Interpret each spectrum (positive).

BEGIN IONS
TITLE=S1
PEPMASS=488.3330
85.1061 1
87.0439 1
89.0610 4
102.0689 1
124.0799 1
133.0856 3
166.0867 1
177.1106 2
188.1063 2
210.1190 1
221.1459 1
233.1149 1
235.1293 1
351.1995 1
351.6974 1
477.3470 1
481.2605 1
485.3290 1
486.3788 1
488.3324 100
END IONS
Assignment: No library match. No confident formula. By mass alone: 166.0867 C9H12NO2+, 87.0439 C4H7O2+. RT = 8.1 min

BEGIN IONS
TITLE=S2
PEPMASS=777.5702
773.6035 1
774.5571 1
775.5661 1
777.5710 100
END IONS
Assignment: Tentative composition C40H82NaO12+. This ion alone may not settle the call. RT = 8.2 min

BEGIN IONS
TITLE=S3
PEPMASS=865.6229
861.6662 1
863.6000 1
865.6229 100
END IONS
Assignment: Tentative composition C44H90NaO14+. This ion alone may not settle the call. RT = 8.1 min

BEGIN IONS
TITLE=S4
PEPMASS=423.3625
95.0861 14 C7H11+
107.0851 8 C8H11+
109.1007 13 C8H13+
119.0860 7 C9H11+
121.1007 17 C9H13+
123.1172 17 C9H15+
133.1006 19 C10H13+
135.1159 15 C10H15+
137.1344 6
147.1163 9 C11H15+
149.1313 7
159.1174 10 C12H15+
161.1335 12 C12H17+
163.1487 5 C12H19+
175.1510 13
189.1643 7 C14H21+
191.1801 8 C14H23+
201.1648 12 C15H21+
203.1789 12 C15H23+
205.1937 11
217.1951 19 C16H25+
219.1740 18 C15H23O+
231.2109 6 C17H27+
245.2286 7
327.2689 46 C23H35O+ (C7H12 lost)
328.2699 7
339.2672 15 C24H35O+ (C6H12 lost)
423.3629 100 C30H47O+ precursor
END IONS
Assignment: C30H47O+; most likely C30H46O as [M+H]+. No structure assigned. Estimated probability 0.83. RT = 8.2 min

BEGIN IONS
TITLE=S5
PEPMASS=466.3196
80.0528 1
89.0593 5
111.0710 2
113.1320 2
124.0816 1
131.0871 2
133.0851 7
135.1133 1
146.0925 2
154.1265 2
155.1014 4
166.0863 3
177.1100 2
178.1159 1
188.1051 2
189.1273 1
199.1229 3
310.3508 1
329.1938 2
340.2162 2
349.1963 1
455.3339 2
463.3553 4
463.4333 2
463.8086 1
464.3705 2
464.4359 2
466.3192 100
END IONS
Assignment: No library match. No confident formula. By mass alone: 146.0925 C5H12N3O2+, 135.1133 C5H15N2O2+, 113.1320 C8H17+, 89.0593 C4H9O2+. Commonly read as 89.0593 (polyethylene glycol unit), though other structures fit. RT = 8.2 min

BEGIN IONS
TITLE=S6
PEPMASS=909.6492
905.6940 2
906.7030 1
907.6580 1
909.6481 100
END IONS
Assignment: Tentative composition C46H94NaO15+. This ion alone may not settle the call. RT = 8.1 min

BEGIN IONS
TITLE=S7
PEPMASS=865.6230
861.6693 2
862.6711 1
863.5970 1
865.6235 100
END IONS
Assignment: Tentative composition C44H90NaO14+. This ion alone may not settle the call. RT = 8.2 min

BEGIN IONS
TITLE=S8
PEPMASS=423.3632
95.0873 9
107.0859 9 C8H11+
109.1015 14 C8H13+
121.1012 10 C9H13+
123.1169 12 C9H15+
133.0989 12
135.1175 7 C10H15+
137.1311 10
147.1158 7
149.1320 8 C11H17+
161.1354 8
163.1483 8 C12H19+
175.1476 12 C13H19+
189.1680 5
201.1646 10 C15H21+
203.1796 10 C15H23+
205.1598 9 C14H21O+
205.1960 7 C15H25+
217.1962 10 C16H25+
219.1743 26 C15H23O+
231.1769 7
245.2243 10
313.2566 7
327.2680 51 C23H35O+ (C7H12 lost)
328.2708 9
339.2661 11
405.3534 6 C30H45+ (H2O lost)
423.3625 100 C30H47O+ precursor
END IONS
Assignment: C30H47O+; most likely C30H46O as [M+H]+. No structure assigned. Estimated probability 0.83. RT = 8.2 min

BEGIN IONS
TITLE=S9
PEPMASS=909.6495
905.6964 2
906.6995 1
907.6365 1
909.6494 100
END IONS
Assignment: Tentative composition C46H94NaO15+. This ion alone may not settle the call. RT = 8.2 min

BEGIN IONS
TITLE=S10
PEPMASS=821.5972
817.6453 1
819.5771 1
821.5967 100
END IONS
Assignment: Tentative composition C42H86NaO13+. This ion alone may not settle the call. RT = 8.2 min

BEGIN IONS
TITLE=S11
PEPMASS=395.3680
81.0697 7 C6H9+
95.0854 3 C7H11+
107.0834 3
109.1005 10 C8H13+
111.1164 3 C8H15+
117.0704 4 C9H9+
119.0826 4
123.1173 3 C9H15+
131.0831 3
133.1014 11 C10H13+
145.1018 17 C11H13+
146.1028 3
147.1188 10
157.1028 5
159.1154 17
161.1331 7 C12H17+
173.1243 3
199.1481 3 C15H19+
201.1641 3 C15H21+
213.1642 3 C16H21+
227.1799 4 C17H23+
241.1931 6
255.2105 3 C19H27+
275.2756 6
289.2880 5 C21H37+
393.2823 3
393.3109 3
395.3682 100 C29H47+ precursor
END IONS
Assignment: Tentative composition C29H47+. Likely class: Steroids and steroid derivatives. Estimated probability 0.88. RT = 8.2 min.
Possible structures (probability): Ikshusterol, CCC(CCC(C)C1CCC2C3C(O)C=C4CC(O)CCC4(C)C3CCC12C)C(C)C as [M+H-2H2O]+: 19% | Stigmast-4-ene-3,6-diol, CCC(CCC(C)C1CCC2C3CC(O)C4=CC(O)CCC4(C)C3CCC12C)C(C)C as [M+H-2H2O]+: 4% | CCC(CCC(C)C1CCC2C3C=CC4=CC=CCC4(C)C3CCC12C)C(C)C as [M+H]+: 4% | other: 73%

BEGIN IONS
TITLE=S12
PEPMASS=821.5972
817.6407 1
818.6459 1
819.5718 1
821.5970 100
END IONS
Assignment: Tentative composition C42H86NaO13+. This ion alone may not settle the call. RT = 8.2 min

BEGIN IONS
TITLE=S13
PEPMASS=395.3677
81.0704 6 C6H9+
83.0853 2 C6H11+
85.1020 2 C6H13+
93.0705 2 C7H9+
95.0854 2 C7H11+
97.1020 2 C7H13+
105.0699 2 C8H9+
109.1011 3 C8H13+
111.1169 3 C8H15+
123.1186 2
131.0854 3 C10H11+
133.1011 6 C10H13+
135.1171 2 C10H15+
145.1013 12 C11H13+
146.1077 2
147.1174 6 C11H15+
157.1024 3
159.1166 11 C12H15+
161.1326 3 C12H17+
173.1322 4 C13H17+
199.1484 3 C15H19+
201.1641 2 C15H21+
213.1619 3
241.1948 3 C18H25+
255.2099 3 C19H27+
275.2731 3 C20H35+
297.2579 2 C22H33+ (C7H14 lost)
395.3682 100 C29H47+ precursor
END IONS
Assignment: Tentative composition C29H47+. Estimated probability 0.88. RT = 8.2 min.
Possible structures (probability): Ikshusterol, CCC(CCC(C)C1CCC2C3C(O)C=C4CC(O)CCC4(C)C3CCC12C)C(C)C as [M+H-2H2O]+: 19% | Stigmast-4-ene-3,6-diol, CCC(CCC(C)C1CCC2C3CC(O)C4=CC(O)CCC4(C)C3CCC12C)C(C)C as [M+H-2H2O]+: 4% | CCC(CCC(C)C1CCC2C3C=CC4=CC=CCC4(C)C3CCC12C)C(C)C as [M+H]+: 4% | other: 73%

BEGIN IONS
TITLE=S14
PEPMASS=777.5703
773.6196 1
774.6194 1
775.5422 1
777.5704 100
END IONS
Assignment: Tentative composition C40H82NaO12+. This ion alone may not settle the call. RT = 8.2 min

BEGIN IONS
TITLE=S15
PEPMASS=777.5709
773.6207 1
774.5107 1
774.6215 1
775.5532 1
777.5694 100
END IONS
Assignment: Tentative composition C40H82NaO12+. This ion alone may not settle the call. RT = 8.2 min

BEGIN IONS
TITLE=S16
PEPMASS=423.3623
95.0854 15 C7H11+
107.0859 12 C8H11+
109.1021 13 C8H13+
119.0846 13 C9H11+
121.1010 13 C9H13+
123.1168 8 C9H15+
133.1021 12 C10H13+
135.1166 13 C10H15+
137.1334 8 C10H17+
147.1154 11
159.1154 8
161.1306 11
175.1483 9 C13H19+
177.1270 8 C12H17O+
187.1485 8 C14H19+
191.1842 9
201.1624 9
203.1796 8 C15H23+
205.1949 9 C15H25+
217.1954 12 C16H25+
218.1989 12
219.1761 29
231.1742 8 C16H23O+
259.2074 9
327.2689 57 C23H35O+ (C7H12 lost)
328.2733 12
339.2684 21 C24H35O+ (C6H12 lost)
423.3623 100 C30H47O+ precursor
END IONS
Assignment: C30H47O+; most likely C30H46O as [M+H]+. No structure assigned. Estimated probability 0.83. RT = 8.2 min

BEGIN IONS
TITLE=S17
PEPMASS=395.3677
81.0699 8 C6H9+
95.0863 4 C7H11+
97.1019 3 C7H13+
107.0867 3
109.1019 5 C8H13+
111.1166 3 C8H15+
117.0712 3
121.1009 3 C9H13+
131.0845 5
133.1012 9 C10H13+
135.1177 2 C10H15+
137.1308 3
145.1015 17 C11H13+
146.1039 2
147.1171 9 C11H15+
157.1039 2
159.1167 14 C12H15+
161.1336 3
171.1169 2 C13H15+
173.1310 5
185.1335 3 C14H17+
187.1486 3 C14H19+
199.1485 3 C15H19+
201.1615 2
213.1620 2
241.1953 3 C18H25+
289.2849 2
395.3673 100 C29H47+ precursor
END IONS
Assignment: Tentative composition C29H47+. Estimated probability 0.88. RT = 8.2 min.
Possible structures (probability): Ikshusterol, CCC(CCC(C)C1CCC2C3C(O)C=C4CC(O)CCC4(C)C3CCC12C)C(C)C as [M+H-2H2O]+: 19% | Stigmast-4-ene-3,6-diol, CCC(CCC(C)C1CCC2C3CC(O)C4=CC(O)CCC4(C)C3CCC12C)C(C)C as [M+H-2H2O]+: 4% | CCC(CCC(C)C1CCC2C3C=CC4=CC=CCC4(C)C3CCC12C)C(C)C as [M+H]+: 4% | other: 73%

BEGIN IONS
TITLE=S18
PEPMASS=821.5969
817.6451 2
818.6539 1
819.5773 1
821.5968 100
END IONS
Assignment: Tentative composition C42H86NaO13+. This ion alone may not settle the call. RT = 8.2 min

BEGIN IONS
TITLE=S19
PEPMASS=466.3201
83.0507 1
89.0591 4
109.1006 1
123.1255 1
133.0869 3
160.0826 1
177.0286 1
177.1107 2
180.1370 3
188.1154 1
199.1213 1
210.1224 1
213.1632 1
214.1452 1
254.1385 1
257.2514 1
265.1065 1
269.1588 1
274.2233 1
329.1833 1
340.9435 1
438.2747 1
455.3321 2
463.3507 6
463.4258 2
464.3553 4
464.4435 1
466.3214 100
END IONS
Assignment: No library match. No confident formula. By mass alone: 109.1006 C8H13+, 89.0591 C4H9O2+. Commonly read as 89.0591 (polyethylene glycol unit), though other structures fit. RT = 8.2 min
